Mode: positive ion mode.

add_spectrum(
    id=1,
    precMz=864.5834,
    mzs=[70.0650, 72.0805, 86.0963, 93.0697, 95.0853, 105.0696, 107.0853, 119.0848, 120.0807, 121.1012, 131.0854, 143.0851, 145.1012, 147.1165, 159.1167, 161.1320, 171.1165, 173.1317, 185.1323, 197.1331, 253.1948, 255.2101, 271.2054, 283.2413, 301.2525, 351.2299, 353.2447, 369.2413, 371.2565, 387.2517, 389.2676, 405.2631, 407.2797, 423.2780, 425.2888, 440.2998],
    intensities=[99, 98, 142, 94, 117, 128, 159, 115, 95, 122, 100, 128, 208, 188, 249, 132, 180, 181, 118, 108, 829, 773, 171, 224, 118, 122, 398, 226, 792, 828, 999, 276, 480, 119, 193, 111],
    ann=["C4H8N+", "C4H10N+", "C5H12N+", "C7H9+", "C7H11+", "C8H9+", "C8H11+", "C9H11+", "C8H10N+", "C9H13+", "C10H11+", "C11H11+", "C11H13+", "C11H15+", "C12H15+", "C12H17+", "C13H15+", "C13H17+", "C14H17+", "C15H17+", "C19H25+", "C19H27+", "C19H27O+", "C21H31+", "C21H33O+", "", "C20H29N6+", "C24H33O3+", "", "C24H35O4+", "C24H37O4+", "", "", "C30H35N2+", "C24H41O6+", "C24H42NO6+"]
)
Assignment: Tentative composition C44H78N7O10+. This ion alone may not settle the call. Observed at 5.7 min.

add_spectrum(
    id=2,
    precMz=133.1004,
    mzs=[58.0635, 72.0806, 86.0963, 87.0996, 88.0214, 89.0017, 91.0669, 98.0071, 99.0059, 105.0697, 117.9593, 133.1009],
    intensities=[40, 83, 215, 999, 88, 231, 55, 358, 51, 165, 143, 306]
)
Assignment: Losses from the precursor: C2H4 to 105.0697. By mass alone: 105.0697 C8H9+. Formula: undetermined. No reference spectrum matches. Observed at 6.2 min.

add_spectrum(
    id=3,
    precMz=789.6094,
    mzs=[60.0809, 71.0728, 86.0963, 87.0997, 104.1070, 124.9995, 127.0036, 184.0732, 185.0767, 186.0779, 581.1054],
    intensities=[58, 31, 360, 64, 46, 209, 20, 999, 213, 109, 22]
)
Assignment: By mass alone: 86.0963 C5H12N+, 60.0809 C3H10N+. Formula: undetermined. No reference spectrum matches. Observed at 9.1 min.

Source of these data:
Organism or sample type: Mus musculus
Acquired on: Q Exactive
Sample metadata: genotype: Baat knockout; material: gallbladder; extract: 70% methanol
Dataset: BAAT knockout mouse metabolome
